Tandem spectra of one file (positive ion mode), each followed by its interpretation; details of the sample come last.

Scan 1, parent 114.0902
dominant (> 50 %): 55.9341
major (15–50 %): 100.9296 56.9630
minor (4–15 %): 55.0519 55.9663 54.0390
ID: Likely inorganic or metal-containing ion. tR 1206 s.

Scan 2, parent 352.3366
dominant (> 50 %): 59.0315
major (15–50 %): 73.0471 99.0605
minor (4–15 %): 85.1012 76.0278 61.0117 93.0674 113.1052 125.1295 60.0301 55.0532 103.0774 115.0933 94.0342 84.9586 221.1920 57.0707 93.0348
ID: Small ions: 85.1012 C6H13+, 55.0532 C4H7+. Formula: undetermined. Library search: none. tR 1207 s.

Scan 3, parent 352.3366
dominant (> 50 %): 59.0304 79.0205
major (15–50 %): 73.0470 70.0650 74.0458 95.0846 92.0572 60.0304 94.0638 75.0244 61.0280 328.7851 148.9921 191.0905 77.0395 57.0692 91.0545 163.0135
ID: Small ions: 95.0846 C7H11+, 94.0638 C6H8N+, 91.0545 C7H7+, 70.0650 C4H8N+, 61.0280 C2H5O2+, 57.0692 C4H9+. Formula: undetermined. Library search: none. tR 1208 s.

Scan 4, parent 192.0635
dominant (> 50 %): 121.0279 [C7H5O2+ (loss of C3H5NO)] 162.0545 [C9H8NO2+ (loss of CH2O)]
major (15–50 %): 134.0584 [C8H8NO+ (loss of C2H2O2)] 65.0374 [C5H5+ (loss of C5H5NO3)] 107.0461 135.0452
minor (4–15 %): 120.0429 [C7H6NO+ (loss of C3H4O2)] 121.8416 135.9989 105.0654 131.0704 146.0607 121.9887 134.9767 130.9760 56.9632 123.1142 73.0283 [C3H5O2+ (loss of C7H5NO)]
ID: C10H10NO3+; most likely C10H9NO3 as [M+H]+. No structure assigned. tR 1209 s.

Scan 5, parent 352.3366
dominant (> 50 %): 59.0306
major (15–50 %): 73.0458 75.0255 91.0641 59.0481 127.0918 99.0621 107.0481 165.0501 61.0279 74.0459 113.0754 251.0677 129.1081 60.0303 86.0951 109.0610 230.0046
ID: Small ions: 86.0951 C5H12N+, 61.0279 C2H5O2+, 59.0481 C3H7O+. Formula: undetermined. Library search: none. tR 1212 s.

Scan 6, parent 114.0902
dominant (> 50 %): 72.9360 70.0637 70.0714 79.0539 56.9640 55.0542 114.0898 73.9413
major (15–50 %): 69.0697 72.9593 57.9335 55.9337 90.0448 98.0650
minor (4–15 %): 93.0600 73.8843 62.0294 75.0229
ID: C6H12NO+; most likely C6H11NO as [M+H]+. No structure assigned. Some main peaks are unassigned, so the spectrum may be mixed. tR 1213 s.

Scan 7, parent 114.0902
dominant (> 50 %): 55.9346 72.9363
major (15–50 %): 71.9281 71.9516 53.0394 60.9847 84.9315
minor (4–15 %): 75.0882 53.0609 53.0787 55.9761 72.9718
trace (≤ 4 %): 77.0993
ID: Likely inorganic or metal-containing ion. tR 1214 s.

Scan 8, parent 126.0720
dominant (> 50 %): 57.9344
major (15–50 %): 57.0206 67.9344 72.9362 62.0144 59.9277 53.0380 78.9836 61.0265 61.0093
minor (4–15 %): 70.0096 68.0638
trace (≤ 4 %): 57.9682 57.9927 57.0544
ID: Likely inorganic or metal-containing ion. A better scan would help confirm this. tR 1215 s.

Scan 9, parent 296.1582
dominant (> 50 %): 296.1578 [precursor]
major (15–50 %): 162.1002 [C9H12N3+ (loss of C5H10O4)]
minor (4–15 %): 278.1449 147.0773 [C8H9N3+•] 214.0339
trace (≤ 4 %): 175.0250 174.0872 242.1468 [C11H20N3O3+ (loss of C3H2O)] 212.1144 208.0823 161.0917 [C6H13N2O3+ (loss of C8H9NO)] 204.1057 53.0362 294.1076 148.0840 117.8708 120.8725 162.1544
ID: C14H22N3O4+; most likely C14H21N3O4 as [M+H]+. No structure assigned. A better scan would help confirm this. tR 1217 s.
Possible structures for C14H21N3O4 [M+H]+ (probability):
- Cc1cc2nc(N)n(CC(O)C(O)C(O)CO)c2cc1C (in silico): 17%
- none of these: 83%

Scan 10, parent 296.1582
dominant (> 50 %): 162.0998 147.0800 [C10H11O+ (loss of C4H11N3O3)]
major (15–50 %): 57.0331 [C3H5O+] 146.0691 [C8H8N3+ (loss of C6H14O4)] 163.1026 133.0742 [C8H9N2+ (loss of C6H13NO4)]
minor (4–15 %): 55.0528 [C4H7+] 186.1008 [C11H12N3+ (loss of C3H10O4)] 87.0405 145.0609 69.0327 [C4H5O+] 174.0999 [C10H12N3+ (loss of C4H10O4)] 65.0386 [C5H5+] 84.0432 [C4H6NO+] 188.1159 [C11H14N3+ (loss of C3H8O4)] 120.0791 [C8H10N+ (loss of C6H12N2O4)] 162.8378 225.0754
ID: C14H22N3O4+; most likely C14H21N3O4 as [M+H]+. No structure assigned. A better scan would help confirm this. tR 1218 s.
Possible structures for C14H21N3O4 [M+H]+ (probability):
- Cc1cc2nc(N)n(CC(O)C(O)C(O)CO)c2cc1C (in silico): 17%
- none of these: 83%

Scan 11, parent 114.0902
dominant (> 50 %): 114.0893 [precursor] 55.0537 [C4H7+ (loss of C2H5NO)] 69.0689 [C5H9+ (loss of CH3NO)] 67.0535 [C5H7+ (loss of CH5NO)]
major (15–50 %): 72.9359 91.0517 55.9352 70.0635 [C4H8N+ (loss of C2H4O)] 56.0496 [C3H6N+ (loss of C3H6O)] 56.9408 79.0538 [C6H7+ (loss of H2O + NH3)] 68.9325 59.9306 55.0185 101.0650
minor (4–15 %): 72.9182 79.0771 55.9762
ID: C6H12NO+; most likely C6H11NO as [M+H]+. No structure assigned. tR 1218 s.
Possible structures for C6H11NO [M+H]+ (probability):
- Caprolactam, OC1=NCCCCC1: 19%
- 1-azaspiro[3.3]heptan-7-ol, OC1CCC12CCN2: 5%
- 2-prop-2-enylazetidin-3-ol, C=CCC1NCC1O: 4%
- none of these: 72%

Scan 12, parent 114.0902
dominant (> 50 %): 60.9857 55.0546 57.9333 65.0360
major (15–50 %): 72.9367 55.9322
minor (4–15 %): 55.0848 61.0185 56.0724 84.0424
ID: Ion formula C6H12NO+; adduct and structure open. A better scan would help confirm this. Some main peaks are unassigned, so the spectrum may be mixed. tR 1219 s.

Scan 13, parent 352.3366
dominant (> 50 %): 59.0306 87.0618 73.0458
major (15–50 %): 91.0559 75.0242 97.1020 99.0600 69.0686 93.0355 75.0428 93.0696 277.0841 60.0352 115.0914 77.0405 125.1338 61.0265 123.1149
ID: Small ions: 93.0696 C7H9+, 75.0428 C3H7O2+, 69.0686 C5H9+. Formula: undetermined. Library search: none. tR 1220 s.

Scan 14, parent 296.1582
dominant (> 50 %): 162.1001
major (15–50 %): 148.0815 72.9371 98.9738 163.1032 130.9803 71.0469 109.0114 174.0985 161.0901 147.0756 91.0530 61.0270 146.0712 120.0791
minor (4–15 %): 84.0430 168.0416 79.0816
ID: Ion formula C14H22N3O4+; adduct and structure open. A better scan would help confirm this. tR 1223 s.

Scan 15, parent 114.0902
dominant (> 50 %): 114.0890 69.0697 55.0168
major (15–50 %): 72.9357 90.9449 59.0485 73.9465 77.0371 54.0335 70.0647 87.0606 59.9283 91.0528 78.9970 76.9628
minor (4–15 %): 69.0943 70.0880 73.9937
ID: C6H12NO+; most likely C6H11NO as [M+H]+. No structure assigned. tR 1224 s.

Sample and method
Organism or sample type: Brachypodium distachyon
Acquired on: 6520 Quadrupole Time-of-Flight LC/MS
This injection: strain: Bd21 and SBW25; material: plant growth solution
Study: Exometabolome of Brachypodium and rhizosphere Pseudomonas fluorescens with and without Fe
Tags: Grass, Pseudomonas, Iron deficiency, Phytosiderophore
Repository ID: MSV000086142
